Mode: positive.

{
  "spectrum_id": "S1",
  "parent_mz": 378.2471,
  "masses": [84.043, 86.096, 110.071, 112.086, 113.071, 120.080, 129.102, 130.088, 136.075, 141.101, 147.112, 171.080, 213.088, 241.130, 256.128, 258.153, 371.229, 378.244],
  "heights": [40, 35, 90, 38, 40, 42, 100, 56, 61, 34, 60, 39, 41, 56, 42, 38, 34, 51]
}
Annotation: Fragments with one fitting formula: 171.080 C12H11O+, 129.102 C6H13N2O+, 120.080 C8H10N+, 113.071 C5H9N2O+, 110.071 C5H8N3+, 86.096 C5H12N+. It comes off at 172 s.

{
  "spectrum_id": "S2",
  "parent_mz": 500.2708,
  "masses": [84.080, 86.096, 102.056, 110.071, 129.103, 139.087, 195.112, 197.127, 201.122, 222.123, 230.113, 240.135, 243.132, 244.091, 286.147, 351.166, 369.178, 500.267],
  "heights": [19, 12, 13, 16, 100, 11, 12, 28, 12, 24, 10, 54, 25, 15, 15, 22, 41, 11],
  "ann": ["C5H10N+", "C5H12N+", "", "C5H8N3+", "", "C7H11N2O+", "C10H15N2O2+", "C10H17N2O2+", "", "C11H16N3O2+", "C9H16N3O4+", "C13H20O4+•", "C9H17N5O3+•", "C9H14N3O5+", "", "", "", "precursor"]
}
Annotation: Best ion formula, uncertain: C22H38N5O8+. Estimated probability 0.54. It comes off at 172 s.

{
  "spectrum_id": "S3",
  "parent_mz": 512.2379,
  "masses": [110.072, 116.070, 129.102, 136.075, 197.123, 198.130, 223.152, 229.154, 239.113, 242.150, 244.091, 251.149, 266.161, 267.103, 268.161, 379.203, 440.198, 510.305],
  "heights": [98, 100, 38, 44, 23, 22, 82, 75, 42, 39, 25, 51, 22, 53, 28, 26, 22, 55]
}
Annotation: Fragments with one fitting formula: 129.102 C6H13N2O+, 116.070 C5H10NO2+. It comes off at 173 s.

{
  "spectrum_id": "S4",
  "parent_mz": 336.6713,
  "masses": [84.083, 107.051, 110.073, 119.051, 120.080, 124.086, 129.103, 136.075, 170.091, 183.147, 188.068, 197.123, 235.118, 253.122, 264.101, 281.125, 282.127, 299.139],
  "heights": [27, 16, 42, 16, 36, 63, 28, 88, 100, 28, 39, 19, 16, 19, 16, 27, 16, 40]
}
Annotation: Fragments with one fitting formula: 136.075 C8H10NO+, 124.086 C6H10N3+, 120.080 C8H10N+. It comes off at 173 s.

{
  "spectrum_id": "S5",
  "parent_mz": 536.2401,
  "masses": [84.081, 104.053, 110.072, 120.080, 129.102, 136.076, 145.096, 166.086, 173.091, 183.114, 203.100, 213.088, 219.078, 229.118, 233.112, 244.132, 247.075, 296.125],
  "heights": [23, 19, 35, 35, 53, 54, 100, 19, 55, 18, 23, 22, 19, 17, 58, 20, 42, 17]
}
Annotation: Fragments with one fitting formula: 166.086 C9H12NO2+, 129.102 C6H13N2O+, 120.080 C8H10N+, 84.081 C5H10N+. It comes off at 174 s.

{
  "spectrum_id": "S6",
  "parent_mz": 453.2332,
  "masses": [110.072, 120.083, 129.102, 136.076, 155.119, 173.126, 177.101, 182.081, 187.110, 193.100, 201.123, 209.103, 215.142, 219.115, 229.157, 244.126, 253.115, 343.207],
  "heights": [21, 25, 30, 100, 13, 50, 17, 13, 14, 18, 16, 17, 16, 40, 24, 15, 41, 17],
  "ann": ["C5H8N3+", "", "C6H13N2O+", "C8H10NO+", "", "", "C10H13N2O+", "C9H12NO3+", "C11H13N3+•", "C15H13+", "C9H17N2O3+", "C9H13N4O2+", "C15H19O+", "C17H15+", "C14H19N3+•", "", "", ""]
}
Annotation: [M+H]+ of C21H32N4O7; a weak lead is CC(C)CC(NC(=O)C(N)CO)C(=O)NC(Cc1ccc(O)cc1)C(=O)NC(C)C(=O)O or something close to it. Likely class: Polypeptides. A better scan would help confirm this. Estimated probability 0.52. It comes off at 175 s.
Chance of each structure for C21H32N4O7 [M+H]+: CC(C)CC(NC(=O)C(N)CO)C(=O)NC(Cc1ccc(O)cc1)C(=O)NC(C)C(=O)O 0.13; CCC(C)C(NC(=O)C(N)CO)C(=O)NC(Cc1ccc(O)cc1)C(=O)NC(C)C(=O)O (in silico) 0.03; none of these 0.84

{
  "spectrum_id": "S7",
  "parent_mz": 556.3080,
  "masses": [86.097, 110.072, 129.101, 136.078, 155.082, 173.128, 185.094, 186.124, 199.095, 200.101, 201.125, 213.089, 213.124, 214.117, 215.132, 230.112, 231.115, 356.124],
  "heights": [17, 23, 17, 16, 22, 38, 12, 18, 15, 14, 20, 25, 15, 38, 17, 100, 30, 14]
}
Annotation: Fragments with one fitting formula: 173.128 C8H17N2O2+, 86.097 C5H12N+. It comes off at 175 s.

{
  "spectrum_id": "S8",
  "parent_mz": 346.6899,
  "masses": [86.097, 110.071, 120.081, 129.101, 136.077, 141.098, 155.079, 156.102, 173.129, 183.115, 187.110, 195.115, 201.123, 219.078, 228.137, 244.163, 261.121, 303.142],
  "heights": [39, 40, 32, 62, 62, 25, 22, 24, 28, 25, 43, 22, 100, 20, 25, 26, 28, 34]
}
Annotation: Fragments with one fitting formula: 120.081 C8H10N+, 110.071 C5H8N3+. It comes off at 176 s.

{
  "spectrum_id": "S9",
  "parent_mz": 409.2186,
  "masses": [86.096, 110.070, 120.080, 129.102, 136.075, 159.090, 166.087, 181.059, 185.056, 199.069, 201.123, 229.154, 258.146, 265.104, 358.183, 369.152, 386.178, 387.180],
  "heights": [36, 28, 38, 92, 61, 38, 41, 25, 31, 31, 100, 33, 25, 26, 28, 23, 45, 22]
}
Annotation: Fragments with one fitting formula: 136.075 C8H10NO+, 129.102 C6H13N2O+, 120.080 C8H10N+, 110.070 C5H8N3+, 86.096 C5H12N+. It comes off at 176 s.

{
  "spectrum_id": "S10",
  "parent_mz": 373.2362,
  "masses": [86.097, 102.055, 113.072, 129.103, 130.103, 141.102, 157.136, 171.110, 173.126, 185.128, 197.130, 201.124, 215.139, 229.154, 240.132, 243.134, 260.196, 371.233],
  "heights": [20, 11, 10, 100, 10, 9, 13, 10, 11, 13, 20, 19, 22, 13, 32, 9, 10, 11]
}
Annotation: Fragments with one fitting formula: 141.102 C7H13N2O+, 86.097 C5H12N+. It comes off at 176 s.

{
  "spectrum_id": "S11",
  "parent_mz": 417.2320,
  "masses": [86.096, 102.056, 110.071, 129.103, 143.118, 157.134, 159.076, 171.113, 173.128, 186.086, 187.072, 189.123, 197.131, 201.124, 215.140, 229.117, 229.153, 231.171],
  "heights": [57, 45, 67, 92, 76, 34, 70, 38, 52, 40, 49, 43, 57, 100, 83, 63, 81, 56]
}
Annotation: Fragments with one fitting formula: 173.128 C8H17N2O2+, 171.113 C8H15N2O2+, 159.076 C6H11N2O3+, 143.118 C7H15N2O+, 110.071 C5H8N3+, 86.096 C5H12N+. It comes off at 177 s.

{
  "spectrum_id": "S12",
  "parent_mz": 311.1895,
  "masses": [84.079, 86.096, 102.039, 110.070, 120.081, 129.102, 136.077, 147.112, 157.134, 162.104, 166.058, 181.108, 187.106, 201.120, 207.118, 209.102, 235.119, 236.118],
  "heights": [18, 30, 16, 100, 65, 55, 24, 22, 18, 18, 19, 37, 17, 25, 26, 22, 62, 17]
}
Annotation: Fragments with one fitting formula: 129.102 C6H13N2O+, 86.096 C5H12N+. It comes off at 178 s.

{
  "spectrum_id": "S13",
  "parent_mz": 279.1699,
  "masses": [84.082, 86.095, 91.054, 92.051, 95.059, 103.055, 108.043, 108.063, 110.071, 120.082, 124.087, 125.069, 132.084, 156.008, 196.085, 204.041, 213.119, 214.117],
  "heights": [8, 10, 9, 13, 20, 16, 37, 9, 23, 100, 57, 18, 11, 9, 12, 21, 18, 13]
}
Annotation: Best ion formula, uncertain: C15H23N2O3+. It comes off at 179 s.

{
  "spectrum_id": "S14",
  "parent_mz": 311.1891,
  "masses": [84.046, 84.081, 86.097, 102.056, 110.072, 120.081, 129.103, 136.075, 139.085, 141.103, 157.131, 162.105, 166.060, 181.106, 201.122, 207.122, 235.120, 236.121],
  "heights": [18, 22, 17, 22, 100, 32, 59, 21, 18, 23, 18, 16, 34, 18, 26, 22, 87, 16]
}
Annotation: Fragments with one fitting formula: 136.075 C8H10NO+, 84.081 C5H10N+. It comes off at 179 s.

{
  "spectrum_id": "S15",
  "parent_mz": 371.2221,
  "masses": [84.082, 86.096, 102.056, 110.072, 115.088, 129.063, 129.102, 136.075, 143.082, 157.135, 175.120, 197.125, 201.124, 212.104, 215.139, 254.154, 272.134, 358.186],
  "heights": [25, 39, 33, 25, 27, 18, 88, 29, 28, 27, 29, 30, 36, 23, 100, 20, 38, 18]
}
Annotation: Fragments with one fitting formula: 136.075 C8H10NO+, 129.102 C6H13N2O+, 86.096 C5H12N+. It comes off at 180 s.

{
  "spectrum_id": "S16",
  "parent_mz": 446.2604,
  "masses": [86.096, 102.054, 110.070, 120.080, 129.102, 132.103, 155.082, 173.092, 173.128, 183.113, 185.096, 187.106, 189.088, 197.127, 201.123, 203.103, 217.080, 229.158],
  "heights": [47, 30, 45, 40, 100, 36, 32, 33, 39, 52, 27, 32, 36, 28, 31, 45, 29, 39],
  "ann": ["C5H12N+", "", "C5H8N3+", "C8H10N+", "C6H13N2O+", "", "C7H11N2O2+", "C7H13N2O3+", "C8H17N2O2+", "C9H15N2O2+", "C13H13O+", "", "", "C8H15N5O+•", "C9H17N2O3+", "C8H15N2O4+", "C6H11N5O4+•", "C16H21O+"]
}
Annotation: Best ion formula, uncertain: C19H36N5O7+. The call may need more than this one scan. Estimated probability 0.53. It comes off at 180 s.

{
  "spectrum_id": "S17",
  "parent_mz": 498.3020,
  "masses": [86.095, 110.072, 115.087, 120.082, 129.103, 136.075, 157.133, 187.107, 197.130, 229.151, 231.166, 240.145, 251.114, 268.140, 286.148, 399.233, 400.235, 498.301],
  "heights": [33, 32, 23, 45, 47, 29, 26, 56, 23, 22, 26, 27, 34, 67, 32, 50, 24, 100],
  "ann": ["C5H12N+", "", "C5H11N2O+", "", "C6H13N2O+", "C8H10NO+", "C8H17N2O+", "C8H15N2O3+", "", "", "", "C10H18N5O2+", "C11H15N4O3+", "C11H18N5O3+", "", "C17H31N6O5+ loss of C5H9NO", "", "precursor"]
}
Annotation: Ion C22H40N7O6+, likely [M+H]+ of C22H39N7O6; structure open. A better scan would help confirm this. Estimated probability 0.91. It comes off at 181 s.
Chance of each structure for C22H39N7O6 [M+H]+: CC(C)CC(NC(=O)C(CCCNC(=N)N)NC(=O)C1CCC(=O)N1)C(=O)NC(C(=O)O)C(C)C (in silico) 0.11; CCC(C)C(NC(=O)C(CCCNC(=N)N)NC(=O)C1CCC(=O)N1)C(=O)NC(C(=O)O)C(C)C (in silico) 0.04; none of these 0.85

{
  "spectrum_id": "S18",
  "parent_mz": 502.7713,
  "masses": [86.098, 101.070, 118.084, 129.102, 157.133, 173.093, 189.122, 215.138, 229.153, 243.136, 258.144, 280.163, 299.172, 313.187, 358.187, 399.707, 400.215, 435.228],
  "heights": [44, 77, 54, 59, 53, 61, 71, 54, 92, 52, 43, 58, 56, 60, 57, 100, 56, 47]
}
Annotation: Fragments with one fitting formula: 157.133 C8H17N2O+, 129.102 C6H13N2O+, 101.070 C4H9N2O+. It comes off at 181 s.

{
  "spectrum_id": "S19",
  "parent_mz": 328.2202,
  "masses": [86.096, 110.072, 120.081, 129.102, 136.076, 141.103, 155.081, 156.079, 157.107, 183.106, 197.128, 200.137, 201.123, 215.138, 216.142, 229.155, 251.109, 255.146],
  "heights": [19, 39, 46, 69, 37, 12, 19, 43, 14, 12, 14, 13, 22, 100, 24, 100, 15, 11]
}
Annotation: Fragments with one fitting formula: 129.102 C6H13N2O+, 86.096 C5H12N+. It comes off at 183 s.

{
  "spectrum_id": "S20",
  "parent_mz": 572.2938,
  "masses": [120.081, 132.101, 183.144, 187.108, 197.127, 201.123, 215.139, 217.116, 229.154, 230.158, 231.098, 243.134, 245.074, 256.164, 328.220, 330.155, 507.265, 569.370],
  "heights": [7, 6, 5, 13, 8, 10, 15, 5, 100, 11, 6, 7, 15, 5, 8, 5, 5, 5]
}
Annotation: Fragments with one fitting formula: 132.101 C6H14NO2+, 120.081 C8H10N+. It comes off at 184 s.

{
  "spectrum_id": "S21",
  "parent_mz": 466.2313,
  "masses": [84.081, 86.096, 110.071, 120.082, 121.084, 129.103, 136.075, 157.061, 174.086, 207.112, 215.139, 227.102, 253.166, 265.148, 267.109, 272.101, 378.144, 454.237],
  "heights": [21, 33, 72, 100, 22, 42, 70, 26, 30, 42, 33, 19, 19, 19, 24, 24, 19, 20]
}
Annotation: Fragments with one fitting formula: 157.061 C6H9N2O3+, 136.075 C8H10NO+, 110.071 C5H8N3+, 86.096 C5H12N+, 84.081 C5H10N+. It comes off at 185 s.

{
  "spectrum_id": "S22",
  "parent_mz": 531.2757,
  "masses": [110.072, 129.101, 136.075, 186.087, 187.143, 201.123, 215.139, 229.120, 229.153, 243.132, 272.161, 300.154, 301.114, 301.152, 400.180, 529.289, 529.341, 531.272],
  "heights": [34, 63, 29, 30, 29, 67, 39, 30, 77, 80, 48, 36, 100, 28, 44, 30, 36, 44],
  "ann": ["", "", "C8H10NO+", "C7H12N3O3+", "C9H19N2O2+", "C9H17N2O3+", "C10H19N2O3+", "C13H15N3O+•", "", "C9H17N5O3+•", "", "C13H22N3O5+", "C11H17N4O6+", "C14H23NO6+•", "C16H26N5O7+ loss of C6H13NO2", "", "", "precursor"]
}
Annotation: Best ion formula, uncertain: C22H39N6O9+. The call may need more than this one scan. Estimated probability 0.53. It comes off at 186 s.

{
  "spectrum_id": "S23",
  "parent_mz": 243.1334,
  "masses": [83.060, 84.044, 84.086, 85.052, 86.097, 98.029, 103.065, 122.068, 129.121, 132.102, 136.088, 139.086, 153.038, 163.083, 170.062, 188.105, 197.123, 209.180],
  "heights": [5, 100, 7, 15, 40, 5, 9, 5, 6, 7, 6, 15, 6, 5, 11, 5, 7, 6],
  "ann": ["C4H7N2+ loss of C7H12O4", "C4H6NO+ loss of C7H13NO3", "", "", "C5H12N+ loss of C6H7NO4", "", "", "", "", "C6H14NO2+ loss of C5H5NO2", "", "C7H11N2O+ loss of C4H8O3", "", "", "", "", "", ""]
}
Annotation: Ion C11H19N2O4+, likely [M+H]+ of C11H18N2O4; structure open. Likely class: Carboxylic acids and derivatives. Estimated probability 0.88. It comes off at 187 s.
Chance of each structure for C11H18N2O4 [M+H]+: Pyroglutamylleucine, CC(C)CC(NC(=O)C1CCC(=O)N1)C(=O)O 0.13; none of these 0.87

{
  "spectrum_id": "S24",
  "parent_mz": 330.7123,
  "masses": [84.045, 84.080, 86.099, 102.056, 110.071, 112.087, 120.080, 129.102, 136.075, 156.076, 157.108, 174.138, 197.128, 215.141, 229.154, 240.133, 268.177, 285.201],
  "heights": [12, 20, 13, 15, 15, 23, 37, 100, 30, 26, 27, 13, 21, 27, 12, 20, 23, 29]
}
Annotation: Fragments with one fitting formula: 129.102 C6H13N2O+, 120.080 C8H10N+, 112.087 C5H10N3+, 110.071 C5H8N3+, 84.080 C5H10N+, 84.045 C4H6NO+. It comes off at 188 s.

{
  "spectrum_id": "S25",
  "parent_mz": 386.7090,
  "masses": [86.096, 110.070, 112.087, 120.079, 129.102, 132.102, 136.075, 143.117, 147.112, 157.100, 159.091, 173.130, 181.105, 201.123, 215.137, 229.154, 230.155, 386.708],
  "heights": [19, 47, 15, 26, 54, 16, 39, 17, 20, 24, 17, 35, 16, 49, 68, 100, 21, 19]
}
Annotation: Fragments with one fitting formula: 159.091 C10H11N2+, 157.100 C12H13+, 147.112 C6H15N2O2+, 143.117 C7H15N2O+, 136.075 C8H10NO+, 129.102 C6H13N2O+, 112.087 C5H10N3+. It comes off at 190 s.

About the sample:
Organism: Homo sapiens
Mass spectrometer: maXis
Study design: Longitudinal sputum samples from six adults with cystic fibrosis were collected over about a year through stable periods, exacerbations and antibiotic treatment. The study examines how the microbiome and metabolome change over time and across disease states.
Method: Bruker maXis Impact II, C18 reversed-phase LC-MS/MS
Clinical group: cystic fibrosis
Material: sputum
Extract: ethyl acetate and methanol
Data set: Longitudinal CF Sputum Samples
Tags: Cystic Fibrosis
MassIVE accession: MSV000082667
